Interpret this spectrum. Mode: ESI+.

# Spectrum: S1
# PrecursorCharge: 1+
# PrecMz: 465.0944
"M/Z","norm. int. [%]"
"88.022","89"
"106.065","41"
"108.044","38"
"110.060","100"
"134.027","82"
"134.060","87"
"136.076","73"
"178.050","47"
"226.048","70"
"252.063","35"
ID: Tentative formulas, best first: C18H22N2NaO9S+ (score 0.58, explains 100%); C24H21N2O4S2+ (score 0.10, explains 100%). The first would be C18H22N2O9S as [M+Na]+. If C18H22N2NaO9S+: fragment formulas: 252.063 C13H11NNaO3+, 226.048 C11H9NNaO3+, 178.050 C9H8NO3+, 136.076 C8H10NO+, 134.060 C8H8NO+, 134.027 C4H8NO2S+, 110.060 C6H8NO+, 108.044 C6H6NO+, 106.065 C7H8N+, 88.022 C3H6NS+. It comes off at 165 s.

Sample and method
Sample origin: Penicillium
Mass spectrometer: Q Exactive
Study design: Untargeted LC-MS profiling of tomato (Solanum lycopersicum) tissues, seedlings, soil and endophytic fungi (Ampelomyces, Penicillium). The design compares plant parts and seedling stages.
Time: 24 h
Extract: methanol-water (1:1)
Material: fungal Mycelia
Method: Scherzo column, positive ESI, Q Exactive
Data set: Tomato Endophyte Positive Mode
